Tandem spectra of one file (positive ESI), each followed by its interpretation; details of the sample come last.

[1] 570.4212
strong (>30%): 227.2008 [C14H27O2+]
medium (5-30%): 89.0598 [C4H9O2+] 133.0859 [C6H13O3+] 228.2041
Annotation: [M+NH4]+ of C28H56O10; probably CCCCCCCCCCCC(=O)OCCOCCOCCOCCOCCOCCOCCOCCO or a near isomer. Likely class: Fatty Acyls. It comes off at 321 s.
Candidates for C28H56O10 [M+NH4]+, with the chance of each: CCCCCCCCCCCC(=O)OCCOCCOCCOCCOCCOCCOCCOCCO: 0.76; something else: 0.24

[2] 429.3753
strong (>30%): 149.0963 [C10H13O+]
medium (5-30%): 150.0996
weak (<5%): 69.0703 81.0701 95.0856
Annotation: C29H49O2+; most likely C29H48O2 as [M+H]+. No structure assigned. Likely class: Prenol lipids. It comes off at 321 s.
Candidates for C29H48O2 [M+H]+, with the chance of each: CC(=CCCC(C)CCCC1(C)CCc2c(C)c(O)c(C)c(C)c2O1)CCCC(C)C: 0.10; Cc1cc(C)c2c(c1C)OC(C)(CCCC(C)CCCC(C)CCCC1(C)CO1)CC2 (in silico): 0.03; something else: 0.87

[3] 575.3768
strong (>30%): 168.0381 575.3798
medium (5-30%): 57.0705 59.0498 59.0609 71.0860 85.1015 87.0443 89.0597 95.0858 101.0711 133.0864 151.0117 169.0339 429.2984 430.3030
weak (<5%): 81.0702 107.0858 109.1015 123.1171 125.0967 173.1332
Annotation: The ion is C28H56NaO10+. This ion alone may not settle the call. It comes off at 322 s.

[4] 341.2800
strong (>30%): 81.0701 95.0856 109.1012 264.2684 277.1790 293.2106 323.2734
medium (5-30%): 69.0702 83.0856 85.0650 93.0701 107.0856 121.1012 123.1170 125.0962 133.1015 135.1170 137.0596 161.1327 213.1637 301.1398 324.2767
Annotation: Fragments with one fitting formula: 161.1327 C12H17+, 135.1170 C10H15+, 133.1015 C10H13+, 123.1170 C9H15+, 121.1012 C9H13+, 109.1012 C8H13+, 107.0856 C8H11+, 95.0856 C7H11+, 93.0701 C7H9+, 83.0856 C6H11+, 81.0701 C6H9+, 69.0702 C5H9+. No confident formula. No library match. It comes off at 322 s.

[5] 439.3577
strong (>30%): 227.2008 [C14H27O2+]
medium (5-30%): 69.0703 [C5H9+] 81.0701 [C6H9+] 89.0598 93.0699 [C7H9+] 95.0856 [C7H11+] 107.0856 [C8H11+] 109.1013 [C8H13+] 119.0857 [C9H11+] 121.1012 [C9H13+] 123.1168 [C9H15+] 133.1014 [C10H13+] 135.1170 [C10H15+] 147.1170 [C11H15+] 149.0962 [C10H13O+] 159.1170 [C12H15+] 161.1326 [C12H17+] 173.1330 [C13H17+] 228.2042 338.1850 439.3591 [C30H47O2+ precursor]
weak (<5%): 145.1011 [C11H13+]
Annotation: Best ion formula, uncertain: C30H47O2+. It comes off at 323 s.

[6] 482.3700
strong (>30%): 227.2008 [C14H27O2+]
medium (5-30%): 89.0598 [C4H9O2+] 228.2041 341.3057 [C21H41O3+]
weak (<5%): 57.0704 71.0859 81.0701 95.0857 [C7H11+] 109.1013 133.0859 [C6H13O3+] 149.0961 165.0915 345.2372
Annotation: Tentatively CCCCCCCCCCCC(=O)OCCOCCOCCOCCOCCOCCO or a related isomer (C24H48O8, [M+NH4]+). It comes off at 323 s.
Candidates for C24H48O8 [M+NH4]+, with the chance of each: CCCCCCCCCCCC(=O)OCCOCCOCCOCCOCCOCCO: 0.50; something else: 0.50

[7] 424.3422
strong (>30%): 81.0701 [C6H9+] 95.0857 [C7H11+] 109.1013 [C8H13+] 121.1012 [C9H13+] 149.0963 [C10H13O+] 371.2947 [C25H39O2+ loss of 2 H2O + NH3]
medium (5-30%): 69.0703 [C5H9+] 75.0444 [C3H7O2+] 89.0598 93.0700 [C7H9+] 107.0856 [C8H11+] 123.1168 [C9H15+] 133.1013 [C10H13+] 135.1168 [C10H15+] 147.1169 [C11H15+] 149.1326 [C11H17+] 159.1169 [C12H15+] 161.1325 [C12H17+] 165.0912 [C10H13O2+] 175.1482 [C13H19+] 339.2675 [C24H35O+ loss of CH11NO3] 372.2986
Annotation: [M+NH4]+ of C25H42O4; probably Methyl Deoxycholate, COC(=O)CCC(C)C1CCC2C3CCC4CC(O)CCC4(C)C3CC(O)C12C or a near isomer. A better scan would help confirm this. It comes off at 323 s.
Candidates for C25H42O4 [M+NH4]+, with the chance of each: Methyl Deoxycholate, COC(=O)CCC(C)C1CCC2C3CCC4CC(O)CCC4(C)C3CC(O)C12C: 0.35; COC(=O)CCC(C)C1CCC2C3C(O)CC4CC(O)CCC4(C)C3CCC12C: 0.07; COC(=O)CCC(C)C1CCC2C3CC(O)C4CC(O)CCC4(C)C3CCC12C: 0.03; COC(=O)CCC(C)C1CCC2C3CCC4CC(O)CCC4(C)C3C(O)CC12C: 0.03; something else: 0.52

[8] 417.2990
strong (>30%): 165.0911 [C10H13O2+]
medium (5-30%): 69.0703 [C5H9+] 81.0701 [C6H9+] 83.0857 [C6H11+] 93.0700 [C7H9+] 95.0856 [C7H11+] 107.0856 [C8H11+] 109.1012 [C8H13+] 121.1012 [C9H13+] 149.0963 [C10H13O+] 163.1118 [C11H15O+] 166.0945 175.1117 [C12H15O+] 177.0911 [C11H13O2+] 191.1066 [C12H15O2+] 199.1116 [C14H15O+] 203.1066 [C13H15O2+] 205.1225 [C13H17O2+] 399.2877 [C26H39O3+ loss of H2O] 400.2907 417.2992 [C26H41O4+ precursor]
weak (<5%): 163.1485 [C12H19+]
Annotation: C26H41O4+; most likely C26H40O4 as [M+H]+. No structure assigned. It comes off at 325 s.
Candidates for C26H40O4 [M+H]+, with the chance of each: CC(=CCCCCC(C)C(=O)O)CCCC1(C)CCc2c(C)c(O)c(C)c(C)c2O1: 0.08; CC(=CCCC(C)CCCC1(C)CCc2c(C)c(O)c(C)c(C)c2O1)CCC(=O)O (in silico): 0.05; something else: 0.87

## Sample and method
Organism: Rattus norvegicus
Acquired on: Q Exactive
Study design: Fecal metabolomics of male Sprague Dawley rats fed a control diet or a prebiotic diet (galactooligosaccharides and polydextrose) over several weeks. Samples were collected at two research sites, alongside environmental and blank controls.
Material: feces
Project: ONR RatStudy
